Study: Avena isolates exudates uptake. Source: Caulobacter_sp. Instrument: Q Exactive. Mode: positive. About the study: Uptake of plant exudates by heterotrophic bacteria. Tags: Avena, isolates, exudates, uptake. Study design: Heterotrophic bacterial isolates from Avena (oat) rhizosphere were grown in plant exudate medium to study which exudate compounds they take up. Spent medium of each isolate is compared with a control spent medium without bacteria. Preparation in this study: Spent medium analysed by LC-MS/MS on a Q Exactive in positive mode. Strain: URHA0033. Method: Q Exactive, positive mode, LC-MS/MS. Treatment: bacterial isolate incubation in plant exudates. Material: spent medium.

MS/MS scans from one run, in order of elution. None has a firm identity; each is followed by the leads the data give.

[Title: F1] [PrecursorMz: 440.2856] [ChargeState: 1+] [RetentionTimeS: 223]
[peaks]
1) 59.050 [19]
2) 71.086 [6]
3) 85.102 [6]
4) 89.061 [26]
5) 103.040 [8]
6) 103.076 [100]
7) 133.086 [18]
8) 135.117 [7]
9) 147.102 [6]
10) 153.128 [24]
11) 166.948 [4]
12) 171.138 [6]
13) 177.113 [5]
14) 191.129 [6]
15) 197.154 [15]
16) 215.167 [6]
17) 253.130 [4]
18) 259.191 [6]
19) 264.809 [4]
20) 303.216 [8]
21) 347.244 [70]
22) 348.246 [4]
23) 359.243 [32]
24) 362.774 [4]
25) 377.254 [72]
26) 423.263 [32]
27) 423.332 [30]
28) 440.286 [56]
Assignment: By mass alone: 153.128 C10H17O+, 147.102 C7H15O3+, 135.117 C10H15+, 133.086 C6H13O3+, 103.076 C5H11O2+, 103.040 C4H7O3+, 89.061 C4H9O2+, 85.102 C6H13+, 71.086 C5H11+.

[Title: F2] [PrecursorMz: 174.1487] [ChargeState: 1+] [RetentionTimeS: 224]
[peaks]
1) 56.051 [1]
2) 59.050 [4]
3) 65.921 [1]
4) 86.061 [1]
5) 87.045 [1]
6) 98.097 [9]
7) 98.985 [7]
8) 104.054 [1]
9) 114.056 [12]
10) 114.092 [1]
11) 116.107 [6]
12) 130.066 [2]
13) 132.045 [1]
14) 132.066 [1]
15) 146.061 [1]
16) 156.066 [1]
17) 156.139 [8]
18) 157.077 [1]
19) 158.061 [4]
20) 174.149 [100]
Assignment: By mass alone: 156.139 C9H18NO+, 116.107 C6H14NO+, 114.092 C6H12NO+, 98.097 C6H12N+, 87.045 C4H7O2+, 86.061 C4H8NO+.

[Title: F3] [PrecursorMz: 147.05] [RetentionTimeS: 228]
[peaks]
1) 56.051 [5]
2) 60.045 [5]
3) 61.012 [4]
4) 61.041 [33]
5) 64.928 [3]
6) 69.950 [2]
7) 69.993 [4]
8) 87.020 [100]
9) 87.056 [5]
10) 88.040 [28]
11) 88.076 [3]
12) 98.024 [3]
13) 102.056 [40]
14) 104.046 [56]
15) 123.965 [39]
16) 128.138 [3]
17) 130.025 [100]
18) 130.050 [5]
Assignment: Unknown.

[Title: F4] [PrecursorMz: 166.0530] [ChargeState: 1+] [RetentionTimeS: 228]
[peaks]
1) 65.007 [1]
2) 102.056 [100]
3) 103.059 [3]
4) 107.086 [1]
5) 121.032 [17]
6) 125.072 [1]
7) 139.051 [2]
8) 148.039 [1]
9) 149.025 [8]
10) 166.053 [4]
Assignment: By mass alone: 102.056 C4H8NO2+.

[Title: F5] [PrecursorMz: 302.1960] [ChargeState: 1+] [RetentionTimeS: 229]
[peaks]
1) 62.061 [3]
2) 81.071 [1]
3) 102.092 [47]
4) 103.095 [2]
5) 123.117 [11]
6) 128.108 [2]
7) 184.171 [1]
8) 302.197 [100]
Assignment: By mass alone: 123.117 C9H15+, 102.092 C5H12NO+.

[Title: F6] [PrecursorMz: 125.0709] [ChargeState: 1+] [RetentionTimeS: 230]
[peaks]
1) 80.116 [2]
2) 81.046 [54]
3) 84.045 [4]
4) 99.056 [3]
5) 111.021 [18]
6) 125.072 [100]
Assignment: By mass alone: 84.045 C4H6NO+, 81.046 C4H5N2+.

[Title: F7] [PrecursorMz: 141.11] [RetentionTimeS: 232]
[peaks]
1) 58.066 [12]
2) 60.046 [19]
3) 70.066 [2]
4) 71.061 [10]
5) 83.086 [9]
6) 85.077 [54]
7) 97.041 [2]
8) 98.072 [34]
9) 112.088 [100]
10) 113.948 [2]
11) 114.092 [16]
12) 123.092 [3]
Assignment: No annotation.

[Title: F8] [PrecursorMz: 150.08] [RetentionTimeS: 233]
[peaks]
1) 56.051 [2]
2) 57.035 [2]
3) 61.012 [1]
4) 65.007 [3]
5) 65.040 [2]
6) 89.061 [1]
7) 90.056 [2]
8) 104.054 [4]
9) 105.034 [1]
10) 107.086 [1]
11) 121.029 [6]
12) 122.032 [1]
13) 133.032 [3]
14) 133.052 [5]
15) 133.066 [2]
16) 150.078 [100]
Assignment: No annotation.

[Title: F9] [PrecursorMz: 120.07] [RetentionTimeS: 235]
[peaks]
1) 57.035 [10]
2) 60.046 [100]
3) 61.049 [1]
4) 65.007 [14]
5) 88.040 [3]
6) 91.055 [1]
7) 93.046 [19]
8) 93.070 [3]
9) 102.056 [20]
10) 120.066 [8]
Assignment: By mass alone: 93.046 C5H5N2+.

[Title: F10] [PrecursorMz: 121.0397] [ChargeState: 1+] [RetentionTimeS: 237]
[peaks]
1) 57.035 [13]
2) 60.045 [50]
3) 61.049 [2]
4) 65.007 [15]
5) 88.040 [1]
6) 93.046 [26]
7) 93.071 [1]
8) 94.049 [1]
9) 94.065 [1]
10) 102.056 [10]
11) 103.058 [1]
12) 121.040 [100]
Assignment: By mass alone: 93.046 C5H5N2+.

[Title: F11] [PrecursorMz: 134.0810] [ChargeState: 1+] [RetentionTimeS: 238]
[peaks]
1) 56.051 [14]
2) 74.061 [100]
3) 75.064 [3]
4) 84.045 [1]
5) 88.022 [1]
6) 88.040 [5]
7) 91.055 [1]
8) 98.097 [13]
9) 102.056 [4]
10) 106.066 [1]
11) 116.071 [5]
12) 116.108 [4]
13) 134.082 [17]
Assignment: By mass alone: 88.040 C3H6NO2+, 74.061 C3H8NO+.

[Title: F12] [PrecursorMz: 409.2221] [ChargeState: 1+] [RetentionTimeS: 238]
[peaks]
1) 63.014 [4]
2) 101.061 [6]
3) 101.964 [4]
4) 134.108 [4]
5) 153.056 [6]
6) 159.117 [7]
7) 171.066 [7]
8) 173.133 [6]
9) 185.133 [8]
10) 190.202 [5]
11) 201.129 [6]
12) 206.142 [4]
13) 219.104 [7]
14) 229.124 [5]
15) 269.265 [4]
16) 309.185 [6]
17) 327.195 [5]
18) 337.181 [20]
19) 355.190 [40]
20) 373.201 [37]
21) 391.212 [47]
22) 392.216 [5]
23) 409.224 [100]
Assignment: By mass alone: 173.133 C13H17+, 159.117 C12H15+, 153.056 C8H9O3+, 101.061 C5H9O2+.

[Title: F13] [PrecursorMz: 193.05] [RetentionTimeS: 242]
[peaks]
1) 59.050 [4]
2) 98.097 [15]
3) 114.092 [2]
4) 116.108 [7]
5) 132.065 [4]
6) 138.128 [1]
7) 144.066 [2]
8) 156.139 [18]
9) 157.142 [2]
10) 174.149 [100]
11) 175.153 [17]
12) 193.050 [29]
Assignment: Not annotated.

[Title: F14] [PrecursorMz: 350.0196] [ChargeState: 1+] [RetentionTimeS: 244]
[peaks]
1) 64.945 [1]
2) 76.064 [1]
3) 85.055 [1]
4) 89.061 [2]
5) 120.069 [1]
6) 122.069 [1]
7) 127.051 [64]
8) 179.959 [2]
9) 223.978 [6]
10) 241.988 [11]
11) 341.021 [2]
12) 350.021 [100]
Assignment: By mass alone: 127.051 C5H7N2O2+.

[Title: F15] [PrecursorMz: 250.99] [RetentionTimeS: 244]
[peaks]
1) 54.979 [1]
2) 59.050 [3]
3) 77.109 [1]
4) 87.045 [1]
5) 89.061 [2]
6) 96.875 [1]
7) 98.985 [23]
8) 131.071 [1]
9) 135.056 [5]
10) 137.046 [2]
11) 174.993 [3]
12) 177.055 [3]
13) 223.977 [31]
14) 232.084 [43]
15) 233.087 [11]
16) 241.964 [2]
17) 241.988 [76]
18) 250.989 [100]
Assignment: Likely inorganic or metal-containing ion. This scan alone may not settle the call. (p = 0.78)

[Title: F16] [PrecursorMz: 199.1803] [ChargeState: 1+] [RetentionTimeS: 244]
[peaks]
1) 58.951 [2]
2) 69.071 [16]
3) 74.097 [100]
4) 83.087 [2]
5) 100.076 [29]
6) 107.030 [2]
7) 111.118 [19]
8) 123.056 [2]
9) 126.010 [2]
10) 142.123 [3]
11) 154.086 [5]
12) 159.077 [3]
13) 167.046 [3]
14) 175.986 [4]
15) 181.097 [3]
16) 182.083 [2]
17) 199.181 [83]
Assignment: By mass alone: 111.118 C8H15+, 100.076 C5H10NO+, 74.097 C4H12N+.

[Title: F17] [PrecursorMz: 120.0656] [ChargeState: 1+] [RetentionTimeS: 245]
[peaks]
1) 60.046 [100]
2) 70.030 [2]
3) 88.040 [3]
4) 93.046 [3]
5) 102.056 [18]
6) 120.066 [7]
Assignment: By mass alone: 102.056 C4H8NO2+.

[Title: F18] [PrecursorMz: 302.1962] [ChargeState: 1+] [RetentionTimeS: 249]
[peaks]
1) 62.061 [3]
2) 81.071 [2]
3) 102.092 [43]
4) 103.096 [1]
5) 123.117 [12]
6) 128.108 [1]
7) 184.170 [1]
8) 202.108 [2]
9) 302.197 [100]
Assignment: By mass alone: 123.117 C9H15+, 102.092 C5H12NO+.

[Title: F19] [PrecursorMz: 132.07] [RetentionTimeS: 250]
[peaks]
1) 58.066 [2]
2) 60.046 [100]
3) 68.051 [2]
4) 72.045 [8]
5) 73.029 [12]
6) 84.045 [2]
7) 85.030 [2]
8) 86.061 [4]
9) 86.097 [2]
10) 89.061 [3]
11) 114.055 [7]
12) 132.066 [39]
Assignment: Not annotated.
